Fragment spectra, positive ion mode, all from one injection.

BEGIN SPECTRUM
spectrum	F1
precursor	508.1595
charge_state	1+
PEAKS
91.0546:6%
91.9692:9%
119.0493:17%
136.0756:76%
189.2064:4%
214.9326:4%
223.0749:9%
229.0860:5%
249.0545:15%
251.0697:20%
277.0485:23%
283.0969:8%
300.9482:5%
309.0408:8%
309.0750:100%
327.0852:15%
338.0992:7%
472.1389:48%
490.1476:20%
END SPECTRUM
Ion C27H26NO9+, likely [M+H]+ of C27H25NO9; structure open. Eluted at 1.7 min.
Fragment ions: m/z 472.1389 C27H22NO7+ (2 H2O lost); m/z 327.0852 C18H15O6+; m/z 309.0750 C18H13O5+; m/z 309.0408 C17H9O6+; m/z 283.0969 C17H15O4+; m/z 251.0697 C16H11O3+; m/z 249.0545 C16H9O3+; m/z 229.0860 C14H13O3+; m/z 223.0749 C15H11O2+; m/z 136.0756 C8H10NO+; m/z 119.0493 C8H7O+; m/z 91.0546 C7H7+

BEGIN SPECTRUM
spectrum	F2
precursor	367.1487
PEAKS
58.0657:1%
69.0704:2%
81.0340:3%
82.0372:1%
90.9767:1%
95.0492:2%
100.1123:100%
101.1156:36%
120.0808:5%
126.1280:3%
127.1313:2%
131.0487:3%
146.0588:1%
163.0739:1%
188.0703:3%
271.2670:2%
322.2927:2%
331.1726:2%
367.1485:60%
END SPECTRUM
Low-mass fragments fit 120.0808 C8H10N+, 100.1123 C6H14N+. Eluted at 1.9 min.

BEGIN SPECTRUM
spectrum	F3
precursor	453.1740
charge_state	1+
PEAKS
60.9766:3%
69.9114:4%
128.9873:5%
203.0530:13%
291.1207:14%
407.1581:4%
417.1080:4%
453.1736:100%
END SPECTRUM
Tentative composition C20H30NaO10+. Eluted at 1.8 min.
Candidates for C20H30O10 [M+Na]+, with the chance of each: CC=C1C(OC2OC(CO)C(O)C(O)C2O)OC=C(C(C)=O)C1CC(=O)OCCC (0.11); CC(C=CC(=O)O)=CC=CCC(OC1OC(CO)C(O)C(O)C1O)C(C)CC(=O)O (0.04); not listed (0.85)
Fragment ions: m/z 453.1736 C20H30NaO10+ (precursor); m/z 291.1207 C14H20NaO5+; m/z 203.0530 C6H12NaO6+

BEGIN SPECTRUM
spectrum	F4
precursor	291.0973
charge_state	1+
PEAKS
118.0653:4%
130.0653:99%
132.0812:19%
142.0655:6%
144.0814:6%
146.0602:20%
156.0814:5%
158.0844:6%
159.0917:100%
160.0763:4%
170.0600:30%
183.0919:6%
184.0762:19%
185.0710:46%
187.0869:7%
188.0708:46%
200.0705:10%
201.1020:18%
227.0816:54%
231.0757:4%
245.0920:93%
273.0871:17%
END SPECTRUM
[M+H]+ of C14H14N2O5; best candidate, uncertain: Malonyltryptophan, O=C(O)CC(=O)NC(Cc1c[nH]c2ccccc12)C(=O)O. Class: Carboxylic acids and derivatives. Eluted at 1.4 min.
Candidates for C14H14N2O5 [M+H]+, with the chance of each: Malonyltryptophan, O=C(O)CC(=O)NC(Cc1c[nH]c2ccccc12)C(=O)O (0.68); not listed (0.32)
Fragment ions: m/z 273.0871 C14H13N2O4+ (H2O lost); m/z 245.0920 C13H13N2O3+ (CH2O2 lost); m/z 227.0816 C13H11N2O2+ (CH2O2 + H2O lost); m/z 201.1020 C12H13N2O+ (C2H2O4 lost); m/z 200.0705 C12H10NO2+ (C2H5NO3 lost); m/z 188.0708 C11H10NO2+; m/z 187.0869 C11H11N2O+; m/z 185.0710 C11H9N2O+; m/z 184.0762 C12H10NO+; m/z 183.0919 C12H11N2+; m/z 170.0600 C11H8NO+; m/z 160.0763 C10H10NO+; m/z 159.0917 C10H11N2+; m/z 156.0814 C11H10N+; m/z 146.0602 C9H8NO+; m/z 144.0814 C10H10N+; m/z 142.0655 C10H8N+; m/z 132.0812 C9H10N+; m/z 130.0653 C9H8N+

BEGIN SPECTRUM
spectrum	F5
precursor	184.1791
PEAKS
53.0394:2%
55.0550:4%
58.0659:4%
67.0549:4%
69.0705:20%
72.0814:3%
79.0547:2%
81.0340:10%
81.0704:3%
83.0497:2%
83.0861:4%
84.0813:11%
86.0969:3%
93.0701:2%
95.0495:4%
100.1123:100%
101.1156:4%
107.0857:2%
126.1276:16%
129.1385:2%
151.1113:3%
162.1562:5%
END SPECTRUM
Low-mass fragments fit 126.1276 C8H16N+, 100.1123 C6H14N+. Eluted at 1.9 min.

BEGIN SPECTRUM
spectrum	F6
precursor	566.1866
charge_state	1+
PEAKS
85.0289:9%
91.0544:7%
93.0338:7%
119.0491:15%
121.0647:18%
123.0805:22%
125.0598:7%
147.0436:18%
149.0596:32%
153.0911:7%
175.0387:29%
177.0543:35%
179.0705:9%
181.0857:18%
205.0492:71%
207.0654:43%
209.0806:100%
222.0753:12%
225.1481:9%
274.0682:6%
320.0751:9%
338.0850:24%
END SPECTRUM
Tentative composition C26H32NO13+. Eluted at 1.4 min.
Fragment ions: m/z 338.0850 C12H18O11+•; m/z 225.1481 C13H21O3+; m/z 209.0806 C11H13O4+; m/z 207.0654 C11H11O4+; m/z 205.0492 C11H9O4+; m/z 181.0857 C10H13O3+; m/z 179.0705 C10H11O3+; m/z 177.0543 C10H9O3+; m/z 175.0387 C10H7O3+; m/z 153.0911 C9H13O2+; m/z 149.0596 C9H9O2+; m/z 147.0436 C9H7O2+; m/z 125.0598 C7H9O2+; m/z 123.0805 C8H11O+; m/z 121.0647 C8H9O+; m/z 119.0491 C8H7O+; m/z 93.0338 C6H5O+; m/z 91.0544 C7H7+; m/z 85.0289 C4H5O2+

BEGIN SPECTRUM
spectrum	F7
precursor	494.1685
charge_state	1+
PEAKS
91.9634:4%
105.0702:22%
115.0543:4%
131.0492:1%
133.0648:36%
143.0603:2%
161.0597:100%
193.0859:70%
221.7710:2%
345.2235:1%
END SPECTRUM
Ion C20H32NO11S+, likely [M+NH4]+ of C20H28O11S; structure open. Another ion of the same compound would help confirm this. Eluted at 1.5 min.
Fragment ions: m/z 193.0859 C11H13O3+; m/z 161.0597 C10H9O2+; m/z 133.0648 C9H9O+; m/z 105.0702 C8H9+

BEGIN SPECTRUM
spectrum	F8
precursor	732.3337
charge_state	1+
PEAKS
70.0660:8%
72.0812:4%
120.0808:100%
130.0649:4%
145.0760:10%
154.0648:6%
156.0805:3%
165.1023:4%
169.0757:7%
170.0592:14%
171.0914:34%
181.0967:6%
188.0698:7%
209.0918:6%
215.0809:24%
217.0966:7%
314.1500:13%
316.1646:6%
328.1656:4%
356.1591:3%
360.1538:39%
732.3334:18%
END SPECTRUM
Low-mass fragments fit 171.0914 C11H11N2+, 145.0760 C9H9N2+, 120.0808 C8H10N+, 70.0660 C4H8N+. Eluted at 1.9 min.

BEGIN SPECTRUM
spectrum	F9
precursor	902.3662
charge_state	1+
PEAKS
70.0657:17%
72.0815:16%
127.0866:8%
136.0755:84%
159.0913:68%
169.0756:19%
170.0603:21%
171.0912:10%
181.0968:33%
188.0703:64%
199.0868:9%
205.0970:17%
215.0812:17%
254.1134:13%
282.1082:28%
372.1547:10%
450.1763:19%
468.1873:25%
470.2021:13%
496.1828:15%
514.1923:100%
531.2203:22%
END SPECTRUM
Low-mass fragments fit 171.0912 C11H11N2+, 159.0913 C10H11N2+, 72.0815 C4H10N+, 70.0657 C4H8N+. Eluted at 1.9 min.

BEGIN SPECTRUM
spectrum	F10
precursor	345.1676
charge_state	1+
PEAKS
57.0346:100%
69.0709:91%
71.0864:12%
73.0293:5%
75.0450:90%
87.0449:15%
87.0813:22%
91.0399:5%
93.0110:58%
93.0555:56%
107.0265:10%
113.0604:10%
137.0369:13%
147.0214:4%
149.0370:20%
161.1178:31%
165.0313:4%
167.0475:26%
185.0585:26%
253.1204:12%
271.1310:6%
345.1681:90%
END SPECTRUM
Low-mass fragments fit 161.1178 C8H17O3+, 113.0604 C6H9O2+, 93.0555 C3H9O3+, 91.0399 C3H7O3+, 87.0813 C5H11O+, 87.0449 C4H7O2+, 75.0450 C3H7O2+, 71.0864 C5H11+. Eluted at 1.7 min.

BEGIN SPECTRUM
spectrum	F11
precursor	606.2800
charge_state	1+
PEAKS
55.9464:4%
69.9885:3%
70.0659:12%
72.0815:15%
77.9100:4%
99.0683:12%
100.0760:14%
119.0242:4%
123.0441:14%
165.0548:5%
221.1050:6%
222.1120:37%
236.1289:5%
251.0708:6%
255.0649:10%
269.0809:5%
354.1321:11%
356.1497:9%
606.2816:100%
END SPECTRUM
Low-mass fragments fit 100.0760 C5H10NO+, 72.0815 C4H10N+, 70.0659 C4H8N+. Eluted at 1.4 min.

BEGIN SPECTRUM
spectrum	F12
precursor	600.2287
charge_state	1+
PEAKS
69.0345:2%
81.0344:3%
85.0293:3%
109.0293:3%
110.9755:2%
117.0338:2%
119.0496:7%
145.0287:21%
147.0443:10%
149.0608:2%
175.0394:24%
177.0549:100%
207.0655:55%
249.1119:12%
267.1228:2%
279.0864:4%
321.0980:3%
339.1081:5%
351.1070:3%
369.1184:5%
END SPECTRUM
Ion C27H38NO14+, likely [M+NH4]+ of C27H34O14; structure open. Eluted at 1.5 min.
Fragment ions: m/z 369.1184 C17H21O9+; m/z 339.1081 C16H19O8+; m/z 249.1119 C14H17O4+; m/z 207.0655 C11H11O4+; m/z 177.0549 C10H9O3+; m/z 175.0394 C10H7O3+; m/z 147.0443 C9H7O2+; m/z 145.0287 C9H5O2+; m/z 119.0496 C8H7O+

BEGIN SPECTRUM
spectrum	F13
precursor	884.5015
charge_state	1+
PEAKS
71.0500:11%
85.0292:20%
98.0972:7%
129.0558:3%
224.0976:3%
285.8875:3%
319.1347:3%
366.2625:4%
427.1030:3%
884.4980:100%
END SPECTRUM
Tentative composition C45H74NO16+. Class: Steroids and steroid derivatives. Eluted at 1.8 min.
Candidates, with the chance of each: CC1CCC2(OC3CC4C5CC=C6CCCCC6(C)C5CCC4(C)C3C2C)N(OC2OC(CO)C(O)C(OC3OC(CO)C(O)C(O)C3OC3OC(C)C(O)C(O)C3O)C2O)C1 as [M+H]+ (0.14); CC1CCC2(NC1)OC1CC3C4CC=C5CC(OC6OC(CO)C(O)C(O)C6OC6OC(C)C(OC7OC(C)C(O)C(O)C7O)C(O)C6O)CCC5(C)C4CC(O)C3(C)C1C2C as [M+H]+ (0.07); CC1CCC2(NC1)OC1CC3C4CC=C5CC(OC6OC(CO)C(OC7OC(CO)C(O)C(O)C7OC7OC(C)C(O)C(O)C7O)C(O)C6O)CCC5(C)C4CCC3(C)C1C2C as [M+H]+ (0.07); Sansevistatin 1, C=C1CCC2(OC1)OC1CC3C4CC=C5CC(OC6OC(CO)C(OC7OC(C)C(O)C(O)C7O)C(O)C6OC6OC(C)C(O)C(O)C6O)CCC5(C)C4CCC3(C)C1C2C as [M+NH4]+ (0.04); not listed (0.68)
Fragment ions: m/z 884.4980 C45H74NO16+ (precursor); m/z 427.1030 C22H19O9+; m/z 319.1347 C21H19O3+; m/z 129.0558 C6H9O3+; m/z 98.0972 C6H12N+; m/z 85.0292 C4H5O2+; m/z 71.0500 C4H7O+

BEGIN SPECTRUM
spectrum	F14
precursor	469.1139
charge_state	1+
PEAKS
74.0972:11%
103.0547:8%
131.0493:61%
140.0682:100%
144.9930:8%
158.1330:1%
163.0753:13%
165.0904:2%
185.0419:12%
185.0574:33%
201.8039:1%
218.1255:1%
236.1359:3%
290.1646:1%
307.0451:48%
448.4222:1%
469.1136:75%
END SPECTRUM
Low-mass fragments fit 103.0547 C8H7+, 74.0972 C4H12N+. Eluted at 1.5 min.

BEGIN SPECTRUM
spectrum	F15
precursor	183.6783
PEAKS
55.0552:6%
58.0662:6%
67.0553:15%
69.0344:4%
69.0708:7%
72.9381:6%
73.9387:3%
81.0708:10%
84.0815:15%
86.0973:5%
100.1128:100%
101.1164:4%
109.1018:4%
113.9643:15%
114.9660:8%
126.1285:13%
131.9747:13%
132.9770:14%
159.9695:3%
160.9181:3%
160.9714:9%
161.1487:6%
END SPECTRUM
Unknown. Eluted at 1.8 min.

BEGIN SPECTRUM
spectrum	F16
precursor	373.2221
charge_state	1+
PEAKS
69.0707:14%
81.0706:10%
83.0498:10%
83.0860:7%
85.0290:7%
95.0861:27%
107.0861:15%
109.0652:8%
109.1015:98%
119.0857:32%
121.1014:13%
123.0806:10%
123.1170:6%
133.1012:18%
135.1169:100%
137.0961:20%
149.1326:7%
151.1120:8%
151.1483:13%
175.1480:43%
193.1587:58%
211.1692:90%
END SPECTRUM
Ion C19H33O7+, likely [M+H]+ of C19H32O7; structure open. Class: Fatty Acyls. Eluted at 1.5 min.
Candidates for C19H32O7 [M+H]+, with the chance of each: CC1=CC(=O)CC(C)(C)C1CCC(C)OC1OC(CO)C(O)C(O)C1O (0.12); not listed (0.88)
Fragment ions: m/z 211.1692 C13H23O2+; m/z 193.1587 C13H21O+; m/z 175.1480 C13H19+; m/z 151.1483 C11H19+; m/z 151.1120 C10H15O+; m/z 149.1326 C11H17+; m/z 137.0961 C9H13O+; m/z 135.1169 C10H15+; m/z 133.1012 C10H13+; m/z 123.1170 C9H15+; m/z 123.0806 C8H11O+; m/z 121.1014 C9H13+; m/z 119.0857 C9H11+; m/z 109.1015 C8H13+; m/z 109.0652 C7H9O+; m/z 107.0861 C8H11+; m/z 95.0861 C7H11+; m/z 85.0290 C4H5O2+; m/z 83.0860 C6H11+; m/z 83.0498 C5H7O+; m/z 81.0706 C6H9+; m/z 69.0707 C5H9+

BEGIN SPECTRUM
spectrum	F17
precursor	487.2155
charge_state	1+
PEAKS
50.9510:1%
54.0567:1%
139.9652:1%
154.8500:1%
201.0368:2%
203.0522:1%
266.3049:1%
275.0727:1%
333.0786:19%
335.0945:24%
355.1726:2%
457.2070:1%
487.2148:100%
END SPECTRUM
Tentatively C=CC(C)(CCC=C(C)CO)OC1OC(COC2OCC(O)C(O)C2O)C(O)C(O)C1O or a related isomer (C21H36O11, [M+Na]+). Eluted at 1.8 min.
Candidates for C21H36O11 [M+Na]+, with the chance of each: C=CC(C)(CCC=C(C)CO)OC1OC(COC2OCC(O)C(O)C2O)C(O)C(O)C1O (0.17); not listed (0.83)
Fragment ions: m/z 487.2148 C21H36NaO11+ (precursor); m/z 355.1726 C16H28NaO7+; m/z 335.0945 C11H20NaO10+; m/z 333.0786 C11H18NaO10+; m/z 203.0522 C6H12NaO6+; m/z 201.0368 C6H10NaO6+

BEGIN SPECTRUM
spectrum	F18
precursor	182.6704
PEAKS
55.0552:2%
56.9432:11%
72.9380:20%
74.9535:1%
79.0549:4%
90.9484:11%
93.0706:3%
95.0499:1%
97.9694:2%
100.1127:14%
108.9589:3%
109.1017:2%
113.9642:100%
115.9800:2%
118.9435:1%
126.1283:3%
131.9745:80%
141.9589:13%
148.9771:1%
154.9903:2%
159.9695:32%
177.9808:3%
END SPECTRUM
Reads as inorganic or metal-containing ion. Eluted at 1.6 min.

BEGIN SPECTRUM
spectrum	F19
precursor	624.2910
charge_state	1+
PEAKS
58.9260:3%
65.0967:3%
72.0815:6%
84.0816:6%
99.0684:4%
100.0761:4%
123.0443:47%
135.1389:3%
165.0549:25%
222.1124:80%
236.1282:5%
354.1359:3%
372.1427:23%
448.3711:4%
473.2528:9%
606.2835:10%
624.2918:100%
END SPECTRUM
Precursor loses H2O to 606.2835. Formula candidates: C31H47NO10P+ (86% of fragment height); C33H42N3O9+ (86% of fragment height). Top candidate: [M+H]+ of C31H46NO10P. If C31H47NO10P+: fragment formulas: 606.2835 C31H45NO9P+, 372.1427 C13H27NO9P+, 354.1359 C20H20NO5+, 236.1282 C13H18NO3+, 222.1124 C12H16NO3+, 165.0549 C9H9O3+, 123.0443 C7H7O2+, 100.0761 C5H10NO+, 84.0816 C5H10N+, 72.0815 C4H10N+. Eluted at 1.5 min.

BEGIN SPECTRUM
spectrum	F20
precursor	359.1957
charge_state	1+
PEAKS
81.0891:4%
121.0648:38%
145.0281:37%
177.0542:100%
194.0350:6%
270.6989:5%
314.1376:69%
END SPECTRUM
Tentative composition C20H27N2O4+. This scan alone may not settle the call. Eluted at 1.9 min.
Fragment ions: m/z 314.1376 C18H20NO4+ (C2H7N lost); m/z 177.0542 C10H9O3+; m/z 145.0281 C9H5O2+; m/z 121.0648 C8H9O+

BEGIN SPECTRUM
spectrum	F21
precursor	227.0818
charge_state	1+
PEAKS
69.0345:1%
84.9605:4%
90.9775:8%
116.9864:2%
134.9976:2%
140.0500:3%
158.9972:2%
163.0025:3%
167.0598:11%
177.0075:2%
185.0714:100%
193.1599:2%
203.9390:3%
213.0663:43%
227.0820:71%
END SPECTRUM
Ion C13H11N2O2+, likely [M+H]+ of C13H10N2O2; structure open. This scan alone may not settle the call. Eluted at 1.8 min.
Candidates for C13H10N2O2 [M+H]+, with the chance of each: methyl 9H-pyrido[3,4-b]indole-3-carboxylate, COC(=O)c1cc2c(cn1)[nH]c1ccccc12 (0.30); COC(=O)c1nccc2c1[nH]c1ccccc12 (0.26); not listed (0.44)
Fragment ions: m/z 227.0820 C13H11N2O2+ (precursor); m/z 213.0663 C12H9N2O2+ (CH2 lost); m/z 185.0714 C11H9N2O+ (C2H2O lost); m/z 167.0598 C11H7N2+ (C2H4O2 lost)

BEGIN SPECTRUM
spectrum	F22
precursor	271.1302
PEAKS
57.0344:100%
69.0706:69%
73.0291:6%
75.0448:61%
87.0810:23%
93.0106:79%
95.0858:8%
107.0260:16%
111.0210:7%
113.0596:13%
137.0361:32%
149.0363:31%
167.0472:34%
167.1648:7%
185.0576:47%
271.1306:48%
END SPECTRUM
Formula candidates: C10H24O6P+ (97% of fragment height). Top candidate: [M+H]+ of C10H23O6P. If C10H24O6P+: fragment formulas: 185.0576 C5H14O5P+, 167.0472 C5H12O4P+, 149.0363 C5H10O3P+, 137.0361 C4H10O3P+, 113.0596 C6H9O2+, 111.0210 C2H8O3P+, 95.0858 C7H11+, 87.0810 C5H11O+, 75.0448 C3H7O2+, 73.0291 C3H5O2+, 69.0706 C5H9+, 57.0344 C3H5O+. Eluted at 1.7 min.

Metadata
Source: Solanum tuberosum
Instrument: Orbitrap
This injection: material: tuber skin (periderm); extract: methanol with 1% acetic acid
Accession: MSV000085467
